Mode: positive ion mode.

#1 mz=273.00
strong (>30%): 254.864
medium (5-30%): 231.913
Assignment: Likely inorganic or metal-containing ion. A better scan would help confirm this. RT 19.2 min.

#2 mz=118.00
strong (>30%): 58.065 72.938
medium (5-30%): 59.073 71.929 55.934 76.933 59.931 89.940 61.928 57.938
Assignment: Likely inorganic or metal-containing ion. RT 19.2 min.

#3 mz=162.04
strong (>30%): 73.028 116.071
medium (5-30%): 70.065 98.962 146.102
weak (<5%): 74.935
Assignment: No annotation. RT 19.2 min.

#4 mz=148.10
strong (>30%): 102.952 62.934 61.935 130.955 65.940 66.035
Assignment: Likely inorganic or metal-containing ion. A better scan would help confirm this. RT 19.2 min.

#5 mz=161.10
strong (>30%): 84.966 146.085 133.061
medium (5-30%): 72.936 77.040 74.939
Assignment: Likely inorganic or metal-containing ion. A better scan would help confirm this. RT 19.2 min.

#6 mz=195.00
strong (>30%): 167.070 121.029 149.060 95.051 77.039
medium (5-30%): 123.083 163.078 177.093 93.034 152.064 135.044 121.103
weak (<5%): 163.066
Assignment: Unassigned. RT 19.2 min.

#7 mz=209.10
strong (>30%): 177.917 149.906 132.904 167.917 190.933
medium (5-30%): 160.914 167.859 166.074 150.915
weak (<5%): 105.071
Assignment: Likely inorganic or metal-containing ion. RT 19.2 min.

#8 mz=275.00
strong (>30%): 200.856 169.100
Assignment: Likely inorganic or metal-containing ion. A better scan would help confirm this. RT 19.2 min.

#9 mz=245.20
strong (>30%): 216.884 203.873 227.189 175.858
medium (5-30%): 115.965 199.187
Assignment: Likely inorganic or metal-containing ion. RT 19.2 min.

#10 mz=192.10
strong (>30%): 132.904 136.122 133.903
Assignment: Likely inorganic or metal-containing ion. A better scan would help confirm this. RT 19.2 min.

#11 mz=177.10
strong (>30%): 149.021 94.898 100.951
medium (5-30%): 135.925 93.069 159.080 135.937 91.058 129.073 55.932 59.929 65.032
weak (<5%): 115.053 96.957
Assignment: Likely inorganic or metal-containing ion. A better scan would help confirm this. RT 19.2 min.

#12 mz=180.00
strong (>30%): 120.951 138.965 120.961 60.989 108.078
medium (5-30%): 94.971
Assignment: Likely inorganic or metal-containing ion. RT 19.2 min.

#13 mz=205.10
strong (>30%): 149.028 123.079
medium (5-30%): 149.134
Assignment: Likely inorganic or metal-containing ion. A better scan would help confirm this. RT 19.2 min.

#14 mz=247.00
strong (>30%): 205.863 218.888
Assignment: Likely inorganic or metal-containing ion. A better scan would help confirm this. RT 19.2 min.

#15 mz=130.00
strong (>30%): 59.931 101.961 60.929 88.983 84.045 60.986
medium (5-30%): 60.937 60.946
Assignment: Likely inorganic or metal-containing ion. RT 19.2 min.

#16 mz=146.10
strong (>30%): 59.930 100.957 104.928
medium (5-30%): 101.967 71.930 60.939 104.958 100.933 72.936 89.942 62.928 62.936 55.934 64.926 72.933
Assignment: Likely inorganic or metal-containing ion. RT 19.2 min.

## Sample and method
Mass spectrometer: ABI Sciex 5600 TripleTOF
Run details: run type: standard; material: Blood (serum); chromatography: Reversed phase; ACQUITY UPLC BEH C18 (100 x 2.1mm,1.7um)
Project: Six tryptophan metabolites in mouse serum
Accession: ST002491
